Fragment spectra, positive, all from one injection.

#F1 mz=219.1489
72.0808;16.7 [C4H10N+] 89.1072;3.4 91.0540;5.3 [C7H7+] 103.0540;3.3 105.0698;5.0 [C8H9+] 131.0490;100.0 [C9H7O+ (C4H12N2 lost)] 131.0852;2.7 145.1013;3.0 159.1165;2.9 161.1323;17.2 [C12H17+ (CH2N2O lost)] 189.0909;5.8 201.1635;2.7 202.1224;63.4 [C13H16NO+ (NH3 lost)] 219.1488;9.8 [C13H19N2O+ (precursor)]
Call: Tentatively Cinnamoyl putrescin, NCCCCNC(=O)C=Cc1ccccc1 or a related isomer (C13H18N2O, [M+H]+). Likely class: Cinnamic acids and derivatives. Elutes at 4.9 min.
Structure candidates for C13H18N2O [M+H]+, most likely first: Cinnamoyl putrescin, NCCCCNC(=O)C=Cc1ccccc1: 0.48; not listed: 0.52

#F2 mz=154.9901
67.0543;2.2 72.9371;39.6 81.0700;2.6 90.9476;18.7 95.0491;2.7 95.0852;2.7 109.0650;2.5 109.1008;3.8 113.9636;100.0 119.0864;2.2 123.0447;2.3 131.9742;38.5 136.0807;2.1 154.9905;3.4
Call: Reads as inorganic or metal-containing ion. Elutes at 5.1 min.

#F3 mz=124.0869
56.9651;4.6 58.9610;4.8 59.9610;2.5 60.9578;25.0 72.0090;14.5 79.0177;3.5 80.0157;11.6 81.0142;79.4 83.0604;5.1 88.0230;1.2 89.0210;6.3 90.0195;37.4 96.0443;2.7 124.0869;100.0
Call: Tentative composition C6H10N3+. Much of the strong signal is not assigned to this ion. Elutes at 5.1 min.

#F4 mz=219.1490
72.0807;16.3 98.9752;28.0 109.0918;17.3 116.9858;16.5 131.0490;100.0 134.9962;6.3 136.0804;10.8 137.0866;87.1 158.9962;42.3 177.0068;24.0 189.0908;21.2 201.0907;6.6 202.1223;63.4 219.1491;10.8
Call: Tentatively Cinnamoyl putrescin, NCCCCNC(=O)C=Cc1ccccc1 or a related isomer (C13H18N2O, [M+H]+). Much of the strong signal is not assigned to this ion. Elutes at 5.0 min.

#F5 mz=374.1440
69.0335;10.4 [C4H5O+] 81.0334;7.6 [C5H5O+] 85.0283;60.0 [C4H5O2+] 87.0075;13.7 [C3H3O3+] 91.0541;100.0 [C7H7+] 97.0283;19.6 [C5H5O2+] 99.0439;10.1 [C5H7O2+] 105.0181;36.6 [C3H5O4+] 108.0444;5.7 109.0283;17.7 [C6H5O2+] 127.0388;52.1 [C6H7O3+] 145.0493;20.7 [C6H9O4+] 159.0287;13.0 [C6H7O5+] 231.0494;5.6 [C9H11O7+]
Call: Tentatively O=C(O)CC(=O)OCC1OC(OCc2ccccc2)C(O)C(O)C1O or a related isomer (C16H20O9, [M+NH4]+). Elutes at 4.9 min.
Structure candidates for C16H20O9 [M+NH4]+, most likely first: O=C(O)CC(=O)OCC1OC(OCc2ccccc2)C(O)C(O)C1O: 0.56; not listed: 0.44

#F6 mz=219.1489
72.0807;16.3 [C4H10N+] 95.0854;14.5 [C7H11+] 105.0698;18.0 [C8H9+] 109.1011;26.2 [C8H13+] 119.0854;10.3 [C9H11+] 121.1010;11.5 [C9H13+ (C4H6N2O lost)] 131.0490;100.0 [C9H7O+ (C4H12N2 lost)] 137.0961;8.5 [C9H13O+ (C4H6N2 lost)] 145.1009;8.2 [C11H13+ (C2H6N2O lost)] 161.1323;31.4 [C12H17+ (CH2N2O lost)] 191.1789;7.8 201.1634;18.6 202.1223;70.8 [C13H16NO+ (NH3 lost)] 219.1491;9.7 [C13H19N2O+ (precursor)]
Call: Tentatively Cinnamoyl putrescin, NCCCCNC(=O)C=Cc1ccccc1 or a related isomer (C13H18N2O, [M+H]+). Likely class: Cinnamic acids and derivatives. Elutes at 5.1 min.
Structure candidates for C13H18N2O [M+H]+, most likely first: Cinnamoyl putrescin, NCCCCNC(=O)C=Cc1ccccc1: 0.47; not listed: 0.53

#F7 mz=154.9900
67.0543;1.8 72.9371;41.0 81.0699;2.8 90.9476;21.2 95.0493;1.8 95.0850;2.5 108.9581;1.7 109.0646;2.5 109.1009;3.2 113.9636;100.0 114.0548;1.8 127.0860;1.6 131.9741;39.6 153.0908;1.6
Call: Reads as inorganic or metal-containing ion. Elutes at 4.8 min.

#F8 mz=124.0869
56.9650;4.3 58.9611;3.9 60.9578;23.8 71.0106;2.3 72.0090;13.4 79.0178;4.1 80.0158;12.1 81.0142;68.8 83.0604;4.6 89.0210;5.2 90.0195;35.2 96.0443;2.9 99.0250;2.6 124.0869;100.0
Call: Tentative composition C6H10N3+. Much of the strong signal is not assigned to this ion. Elutes at 5.1 min.

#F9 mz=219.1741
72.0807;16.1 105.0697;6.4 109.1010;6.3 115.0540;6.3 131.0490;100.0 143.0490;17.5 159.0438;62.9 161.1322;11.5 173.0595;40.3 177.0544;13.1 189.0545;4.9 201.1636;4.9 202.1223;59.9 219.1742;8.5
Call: Likely formula C15H22O ([M+H]+, ion C15H23O+). Much of the strong signal is not assigned to this ion. Elutes at 5.1 min.

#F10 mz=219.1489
72.0807;15.6 [C4H10N+] 89.1073;3.9 103.0540;3.5 131.0490;100.0 [C9H7O+ (C4H12N2 lost)] 148.0755;1.1 161.1323;2.3 202.1223;62.5 [C13H16NO+ (NH3 lost)] 219.1490;10.7 [C13H19N2O+ (precursor)]
Call: Tentatively Cinnamoyl putrescin, NCCCCNC(=O)C=Cc1ccccc1 (C13H18N2O, [M+H]+). Likely class: Cinnamic acids and derivatives. Elutes at 4.7 min.
Structure candidates for C13H18N2O [M+H]+, most likely first: Cinnamoyl putrescin, NCCCCNC(=O)C=Cc1ccccc1: 0.67; not listed: 0.33

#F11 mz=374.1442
69.0335;11.6 [C4H5O+] 81.0334;5.8 [C5H5O+] 85.0283;62.0 [C4H5O2+] 87.0075;15.2 [C3H3O3+] 91.0541;100.0 [C7H7+] 97.0283;20.3 [C5H5O2+] 99.0439;9.6 [C5H7O2+] 105.0181;44.5 [C3H5O4+] 109.0283;20.0 [C6H5O2+] 127.0388;54.6 [C6H7O3+] 145.0495;18.1 [C6H9O4+] 159.0285;14.0 [C6H7O5+] 189.0392;4.4 [C7H9O6+] 231.0499;6.6 [C9H11O7+]
Call: Tentatively O=C(O)CC(=O)OCC1OC(OCc2ccccc2)C(O)C(O)C1O or a related isomer (C16H20O9, [M+NH4]+). Likely class: Organooxygen compounds. Elutes at 5.0 min.
Structure candidates for C16H20O9 [M+NH4]+, most likely first: O=C(O)CC(=O)OCC1OC(OCc2ccccc2)C(O)C(O)C1O: 0.56; not listed: 0.44

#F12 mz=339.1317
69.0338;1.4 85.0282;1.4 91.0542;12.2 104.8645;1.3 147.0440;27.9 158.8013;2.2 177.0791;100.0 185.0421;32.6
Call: Losses from the precursor: C6H10O5 to 177.0791. By mass alone: 91.0542 C7H7+. Elutes at 5.0 min.

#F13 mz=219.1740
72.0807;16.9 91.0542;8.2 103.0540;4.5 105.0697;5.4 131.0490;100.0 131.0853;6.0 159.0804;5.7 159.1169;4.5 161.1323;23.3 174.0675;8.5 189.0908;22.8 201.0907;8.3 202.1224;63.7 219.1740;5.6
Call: Tentative composition C15H23O+. A better scan would help confirm this. Much of the strong signal is not assigned to this ion. Elutes at 4.9 min.

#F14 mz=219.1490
72.0808;16.5 [C4H10N+] 89.1073;3.3 95.0856;1.1 103.0541;3.0 105.0698;1.9 131.0491;100.0 [C9H7O+ (C4H12N2 lost)] 145.1011;1.1 159.1166;1.4 161.1323;5.6 [C12H17+ (CH2N2O lost)] 201.1635;1.0 202.1224;61.4 [C13H16NO+ (NH3 lost)] 219.1491;9.5 [C13H19N2O+ (precursor)]
Call: Tentatively Cinnamoyl putrescin, NCCCCNC(=O)C=Cc1ccccc1 (C13H18N2O, [M+H]+). Likely class: Cinnamic acids and derivatives. Elutes at 4.8 min.
Structure candidates for C13H18N2O [M+H]+, most likely first: Cinnamoyl putrescin, NCCCCNC(=O)C=Cc1ccccc1: 0.67; not listed: 0.33

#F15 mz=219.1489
72.0808;16.2 [C4H10N+] 89.1072;2.9 103.0541;3.5 131.0491;100.0 [C9H7O+ (C4H12N2 lost)] 202.1224;61.6 [C13H16NO+ (NH3 lost)] 219.1489;9.7 [C13H19N2O+ (precursor)]
Call: Tentatively Cinnamoyl putrescin, NCCCCNC(=O)C=Cc1ccccc1 (C13H18N2O, [M+H]+). Likely class: Cinnamic acids and derivatives. Elutes at 4.8 min.
Structure candidates for C13H18N2O [M+H]+, most likely first: Cinnamoyl putrescin, NCCCCNC(=O)C=Cc1ccccc1: 0.67; not listed: 0.33

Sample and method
Species: Nicotiana benthamiana
Instrument: Q Exactive
Study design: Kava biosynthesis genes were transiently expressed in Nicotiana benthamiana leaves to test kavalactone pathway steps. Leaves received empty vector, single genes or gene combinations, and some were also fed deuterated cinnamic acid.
Treatment: fed cinnamic acid-d6
Genotype: transient expression of PmSPS1, KOMT1 and CYP719A26
Title: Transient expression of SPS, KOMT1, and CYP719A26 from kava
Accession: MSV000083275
